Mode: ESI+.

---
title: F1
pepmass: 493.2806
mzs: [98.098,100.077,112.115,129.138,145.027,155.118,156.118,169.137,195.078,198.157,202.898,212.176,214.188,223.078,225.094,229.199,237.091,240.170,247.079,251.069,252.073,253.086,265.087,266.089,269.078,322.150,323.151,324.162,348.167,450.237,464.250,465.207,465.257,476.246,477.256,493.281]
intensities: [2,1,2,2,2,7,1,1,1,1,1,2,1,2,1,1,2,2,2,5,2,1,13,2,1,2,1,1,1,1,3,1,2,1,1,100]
annotation: [null,null,null,"C7H17N2+",null,"C8H15N2O+",null,null,null,null,null,"C11H22N3O+",null,null,null,null,"C16H13O2+","C12H22N3O2+",null,null,null,"C16H13O3+","C17H13O3+",null,null,null,null,"C20H22NO3+ (C8H15N3O lost)",null,"C26H32N3O4+ (C2H5N lost)",null,null,null,null,null,"precursor"]
-> Tentatively O=C1CC2NCCCNCCCCN(CCCN1)C(=O)C1c3c(cccc32)OC1c1ccc(O)cc1 or a related isomer (C28H36N4O4, [M+H]+). Elutes at 2.5 min.
Chance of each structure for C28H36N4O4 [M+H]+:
  0.27 O=C1C2c3cc(ccc3OC2c2ccc(O)cc2)C2CC(O)=NCCCN1CCCCNCCCN2
  0.15 O=C1CC2NCCCNCCCCN(CCCN1)C(=O)C=Cc1ccc(O)c(c1)Oc1ccc2cc1
  0.14 O=C1CC2NCCCNCCCCN(CCCN1)C(=O)C1c3c(cccc32)OC1c1ccc(O)cc1
  0.44 not listed

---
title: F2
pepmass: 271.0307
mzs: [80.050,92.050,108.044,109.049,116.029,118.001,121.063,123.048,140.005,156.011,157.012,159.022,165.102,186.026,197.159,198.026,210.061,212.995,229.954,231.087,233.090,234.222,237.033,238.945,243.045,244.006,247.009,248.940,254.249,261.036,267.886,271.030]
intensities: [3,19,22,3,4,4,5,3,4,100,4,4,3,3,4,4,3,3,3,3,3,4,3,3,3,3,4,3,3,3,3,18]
annotation: [null,"C6H6N+ (piece *c1ccc(N)cc1)","C6H6NO+ (C3H5N3OS2 lost)",null,null,null,null,null,null,"C6H6NO2S+ (piece *S(=O)(=O)c1ccc(N)cc1)",null,"C5H7N2O2S+ (C4H4N2S lost)",null,null,null,null,null,null,null,null,null,null,null,null,null,null,null,null,null,null,null,"precursor"]
-> Likely sulfamethizole, Cc1nnc(NS(=O)(=O)c2ccc(N)cc2)s1 (C9H10N4O2S2, [M+H]+). Likely class: Benzene and substituted derivatives. Elutes at 2.2 min.
Chance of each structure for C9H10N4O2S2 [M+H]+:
  0.89 sulfamethizole, Cc1nnc(NS(=O)(=O)c2ccc(N)cc2)s1
  0.11 not listed

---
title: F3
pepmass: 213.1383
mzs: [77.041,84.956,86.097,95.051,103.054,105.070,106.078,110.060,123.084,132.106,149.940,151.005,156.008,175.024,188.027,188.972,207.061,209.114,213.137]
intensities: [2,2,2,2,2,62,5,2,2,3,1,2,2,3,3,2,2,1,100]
annotation: [null,null,null,null,null,"C8H9+ (C6H8N2 lost)",null,null,null,null,null,null,null,null,null,null,null,null,"precursor"]
-> Ion formula C14H17N2+; adduct and structure open. This scan alone may not settle the call. Elutes at 2.2 min.
Chance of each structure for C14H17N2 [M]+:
  0.13 4-methyl-1-[(3-methylphenyl)methyl]pyridin-1-ium-2-amine, Cc1cccc(C[n+]2ccc(C)cc2N)c1
  0.12 3-methyl-1-[(3-methylphenyl)methyl]pyridin-1-ium-2-amine, Cc1cccc(C[n+]2cccc(C)c2N)c1
  0.08 5-methyl-1-[(3-methylphenyl)methyl]pyridin-1-ium-2-amine, Cc1cccc(C[n+]2cc(C)ccc2N)c1
  0.67 not listed

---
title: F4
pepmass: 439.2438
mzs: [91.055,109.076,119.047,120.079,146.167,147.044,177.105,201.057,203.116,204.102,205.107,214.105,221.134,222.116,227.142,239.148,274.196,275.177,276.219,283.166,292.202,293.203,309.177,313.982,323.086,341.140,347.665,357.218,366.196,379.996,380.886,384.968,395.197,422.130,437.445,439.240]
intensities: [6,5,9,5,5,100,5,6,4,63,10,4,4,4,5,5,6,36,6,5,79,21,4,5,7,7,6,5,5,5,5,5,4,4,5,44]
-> Fragments with one fitting formula: 109.076 C6H9N2+, 91.055 C7H7+. Ranked ion formulas (unconfirmed): C22H35N2O7+ (score 0.18, explains 76%). Elutes at 2.7 min.

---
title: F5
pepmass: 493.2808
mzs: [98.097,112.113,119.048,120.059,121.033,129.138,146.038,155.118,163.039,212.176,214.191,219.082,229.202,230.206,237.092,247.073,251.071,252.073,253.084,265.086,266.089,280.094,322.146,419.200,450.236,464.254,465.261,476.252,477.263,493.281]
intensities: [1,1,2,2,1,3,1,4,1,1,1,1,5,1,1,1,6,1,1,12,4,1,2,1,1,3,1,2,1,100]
annotation: ["C6H12N+","C7H14N+",null,null,null,"C7H17N2+",null,"C8H15N2O+","C9H7O3+","C11H22N3O+","C11H24N3O+","C16H11O+","C11H25N4O+",null,"C16H13O2+",null,"C16H11O3+",null,null,"C17H13O3+",null,null,"C20H20NO3+ (C8H17N3O lost)","C25H27N2O4+ (C3H10N2 lost)","C26H32N3O4+ (C2H5N lost)","C27H34N3O4+ (CH3N lost)",null,"C28H34N3O4+ (NH3 lost)",null,"precursor"]
-> Tentatively O=C1C2c3cc(ccc3OC2c2ccc(O)cc2)C2CC(O)=NCCCN1CCCCNCCCN2 or a related isomer (C28H36N4O4, [M+H]+). Elutes at 2.5 min.
Chance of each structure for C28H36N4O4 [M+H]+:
  0.35 O=C1C2c3cc(ccc3OC2c2ccc(O)cc2)C2CC(O)=NCCCN1CCCCNCCCN2
  0.12 O=C1CC2NCCCNCCCCN(CCCN1)C(=O)C=Cc1ccc(O)c(c1)Oc1ccc2cc1
  0.11 O=C1CC2NCCCNCCCCN(CCCN1)C(=O)C1c3c(cccc32)OC1c1ccc(O)cc1
  0.06 O=C1CC2NCCCCNCCCN(CCCN1)C(=O)C1c3cc2ccc3OC1c1ccc(O)cc1
  0.36 not listed

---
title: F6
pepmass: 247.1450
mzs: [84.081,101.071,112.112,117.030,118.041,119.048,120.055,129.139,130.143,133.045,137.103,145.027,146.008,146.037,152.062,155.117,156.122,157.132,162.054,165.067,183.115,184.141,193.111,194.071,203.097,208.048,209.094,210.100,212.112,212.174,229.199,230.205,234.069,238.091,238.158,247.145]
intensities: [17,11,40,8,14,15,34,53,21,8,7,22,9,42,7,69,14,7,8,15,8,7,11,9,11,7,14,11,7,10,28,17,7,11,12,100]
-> Best ion formula, uncertain: C14H19N2O2+. This scan alone may not settle the call. Elutes at 2.5 min.

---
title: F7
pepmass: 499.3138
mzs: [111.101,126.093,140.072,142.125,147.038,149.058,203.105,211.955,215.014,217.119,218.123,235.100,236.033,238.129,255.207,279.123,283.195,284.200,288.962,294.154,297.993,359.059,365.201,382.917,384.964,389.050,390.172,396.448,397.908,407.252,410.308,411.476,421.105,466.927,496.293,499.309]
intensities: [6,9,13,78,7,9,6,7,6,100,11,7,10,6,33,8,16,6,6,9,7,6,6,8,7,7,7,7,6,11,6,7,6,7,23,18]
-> Fragments with one fitting formula: 140.072 C7H10NO2+, 126.093 C7H12NO+. Elutes at 2.5 min.

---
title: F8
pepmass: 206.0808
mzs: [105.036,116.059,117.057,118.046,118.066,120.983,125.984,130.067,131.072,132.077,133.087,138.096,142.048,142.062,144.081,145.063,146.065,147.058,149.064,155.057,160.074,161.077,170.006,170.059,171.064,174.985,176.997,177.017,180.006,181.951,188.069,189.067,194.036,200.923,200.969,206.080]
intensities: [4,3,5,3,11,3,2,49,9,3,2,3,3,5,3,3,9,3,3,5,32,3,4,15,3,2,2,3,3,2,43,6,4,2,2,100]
annotation: [null,null,null,null,"C8H8N+ (piece *c1c[nH]c2ccccc12)",null,null,null,null,null,null,null,null,null,"C10H10N+ (CH2O3 lost)",null,null,null,null,null,"C10H10NO+ (CH2O2 lost)",null,null,"C11H8NO+ (2 H2O lost)",null,null,null,null,null,null,"C11H10NO2+ (H2O lost)",null,null,null,null,"precursor"]
-> Likely Indolelactic acid, O=C(O)C(O)Cc1c[nH]c2ccccc12 (C11H11NO3, [M+H]+). Likely class: Indoles and derivatives. Elutes at 2.6 min.
Chance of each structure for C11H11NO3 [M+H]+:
  0.85 Indolelactic acid, O=C(O)C(O)Cc1c[nH]c2ccccc12
  0.15 not listed

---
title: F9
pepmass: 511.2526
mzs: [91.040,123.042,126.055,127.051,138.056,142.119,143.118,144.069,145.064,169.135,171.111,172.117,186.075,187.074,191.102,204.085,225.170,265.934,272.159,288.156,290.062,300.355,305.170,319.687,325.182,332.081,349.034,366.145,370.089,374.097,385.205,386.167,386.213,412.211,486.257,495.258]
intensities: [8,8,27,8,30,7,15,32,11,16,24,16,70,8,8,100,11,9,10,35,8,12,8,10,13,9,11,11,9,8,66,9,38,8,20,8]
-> Fragments with one fitting formula: 138.056 C7H8NO2+, 91.040 C3H7O3+. Elutes at 2.2 min.

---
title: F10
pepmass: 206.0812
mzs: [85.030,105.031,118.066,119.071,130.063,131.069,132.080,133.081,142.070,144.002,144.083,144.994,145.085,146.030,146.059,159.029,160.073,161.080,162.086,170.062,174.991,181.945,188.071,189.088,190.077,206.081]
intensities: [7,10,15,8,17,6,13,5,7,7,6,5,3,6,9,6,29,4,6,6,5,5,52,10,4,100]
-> Ion formula C11H12NO3+; adduct and structure open. This scan alone may not settle the call. Elutes at 2.6 min.

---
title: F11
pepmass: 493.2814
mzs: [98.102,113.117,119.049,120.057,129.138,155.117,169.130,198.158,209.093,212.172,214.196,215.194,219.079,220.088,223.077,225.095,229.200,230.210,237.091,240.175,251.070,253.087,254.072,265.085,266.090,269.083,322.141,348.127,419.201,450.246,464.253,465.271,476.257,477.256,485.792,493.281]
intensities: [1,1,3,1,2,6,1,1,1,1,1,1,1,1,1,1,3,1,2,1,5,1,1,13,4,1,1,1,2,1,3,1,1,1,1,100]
annotation: [null,null,"C8H7O+",null,"C7H17N2+","C8H15N2O+",null,null,"C10H13N2O3+",null,null,null,null,"C14H10N3+","C15H11O2+",null,null,"C13H28NO2+","C16H13O2+","C17H22N+","C16H11O3+","C16H13O3+",null,null,null,"C17H9N4+",null,null,null,null,"C27H34N3O4+ (CH3N lost)",null,"C28H34N3O4+ (NH3 lost)",null,null,"precursor"]
-> Tentatively O=C1C2c3cc(ccc3OC2c2ccc(O)cc2)C2CC(O)=NCCCN1CCCCNCCCN2 or a related isomer (C28H36N4O4, [M+H]+). Elutes at 2.5 min.
Chance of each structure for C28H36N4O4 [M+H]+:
  0.34 O=C1C2c3cc(ccc3OC2c2ccc(O)cc2)C2CC(O)=NCCCN1CCCCNCCCN2
  0.12 O=C1CC2NCCCNCCCCN(CCCN1)C(=O)C=Cc1ccc(O)c(c1)Oc1ccc2cc1
  0.11 O=C1CC2NCCCNCCCCN(CCCN1)C(=O)C1c3c(cccc32)OC1c1ccc(O)cc1
  0.06 O=C1CC2NCCCCNCCCN(CCCN1)C(=O)C1c3cc2ccc3OC1c1ccc(O)cc1
  0.37 not listed

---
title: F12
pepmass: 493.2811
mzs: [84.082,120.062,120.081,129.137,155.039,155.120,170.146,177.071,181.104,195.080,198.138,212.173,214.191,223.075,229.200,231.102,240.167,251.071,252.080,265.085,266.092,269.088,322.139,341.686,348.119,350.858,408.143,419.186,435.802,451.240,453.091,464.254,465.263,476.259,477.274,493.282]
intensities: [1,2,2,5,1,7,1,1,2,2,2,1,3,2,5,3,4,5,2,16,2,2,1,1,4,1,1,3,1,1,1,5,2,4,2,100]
annotation: ["C5H10N+",null,"C8H10N+",null,null,null,null,"C14H9+",null,"C14H11O+",null,null,"C11H24N3O+","C15H11O2+",null,"C14H15O3+",null,"C16H11O3+","C19H10N+","C17H13O3+","C15H12N3O2+",null,null,null,null,null,null,null,null,null,null,"C27H34N3O4+ (CH3N lost)",null,null,null,"precursor"]
-> Tentatively O=C1C2c3cc(ccc3OC2c2ccc(O)cc2)C2CC(O)=NCCCN1CCCCNCCCN2 or a related isomer (C28H36N4O4, [M+H]+). This scan alone may not settle the call. Elutes at 2.5 min.
Chance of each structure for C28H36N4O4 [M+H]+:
  0.38 O=C1C2c3cc(ccc3OC2c2ccc(O)cc2)C2CC(O)=NCCCN1CCCCNCCCN2
  0.11 O=C1CC2NCCCNCCCCN(CCCN1)C(=O)C1c3c(cccc32)OC1c1ccc(O)cc1
  0.05 O=C1CC2NCCCNCCCCN(CCCN1)C(=O)C=Cc1ccc(O)c(c1)Oc1ccc2cc1
  0.46 not listed

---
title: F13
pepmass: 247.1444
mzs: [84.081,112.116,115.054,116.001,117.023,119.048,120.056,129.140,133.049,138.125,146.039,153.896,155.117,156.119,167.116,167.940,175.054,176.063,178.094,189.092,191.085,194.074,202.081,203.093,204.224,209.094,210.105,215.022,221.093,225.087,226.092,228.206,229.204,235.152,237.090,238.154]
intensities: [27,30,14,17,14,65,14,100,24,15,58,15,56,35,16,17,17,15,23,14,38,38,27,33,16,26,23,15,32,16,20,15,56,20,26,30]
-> Fragments with one fitting formula: 129.140 C7H17N2+, 115.054 C9H7+, 84.081 C5H10N+. Often a marker: 84.081 (lysine or pipecolate immonium); isomers are possible. Elutes at 2.5 min.

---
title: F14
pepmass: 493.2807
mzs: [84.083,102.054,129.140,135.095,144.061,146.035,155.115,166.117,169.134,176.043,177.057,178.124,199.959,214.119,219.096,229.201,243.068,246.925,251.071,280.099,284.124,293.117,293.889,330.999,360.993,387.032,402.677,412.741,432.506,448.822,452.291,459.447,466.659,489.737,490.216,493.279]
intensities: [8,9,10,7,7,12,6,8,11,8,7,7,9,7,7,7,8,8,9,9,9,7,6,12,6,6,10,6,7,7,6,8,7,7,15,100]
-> Best ion formula, uncertain: C28H37N4O4+. This scan alone may not settle the call. Elutes at 2.3 min.

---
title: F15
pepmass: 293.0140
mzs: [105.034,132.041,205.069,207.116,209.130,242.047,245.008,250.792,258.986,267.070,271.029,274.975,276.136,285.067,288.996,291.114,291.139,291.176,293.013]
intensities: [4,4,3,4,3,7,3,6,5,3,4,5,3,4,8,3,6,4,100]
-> Best ion formula, uncertain: C9H10N4NaO2S2+. This scan alone may not settle the call. Elutes at 2.2 min.

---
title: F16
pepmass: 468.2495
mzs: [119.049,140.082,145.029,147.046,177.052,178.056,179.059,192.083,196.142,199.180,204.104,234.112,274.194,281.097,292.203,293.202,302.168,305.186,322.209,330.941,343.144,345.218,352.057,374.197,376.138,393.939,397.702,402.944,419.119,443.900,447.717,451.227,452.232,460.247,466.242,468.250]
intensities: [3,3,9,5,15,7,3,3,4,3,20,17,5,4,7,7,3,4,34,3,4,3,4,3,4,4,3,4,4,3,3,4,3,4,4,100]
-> Likely formula C26H33N3O5 ([M+H]+, ion C26H34N3O5+). Elutes at 2.9 min.

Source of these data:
Organism or sample type: Homo sapiens
Acquired on: impact
Extract: ethanol-water (9:1)
Time: day 0
Material: feces
Method: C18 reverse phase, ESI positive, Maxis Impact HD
Clinical group: healthy
Dataset: Malawi Legume Study
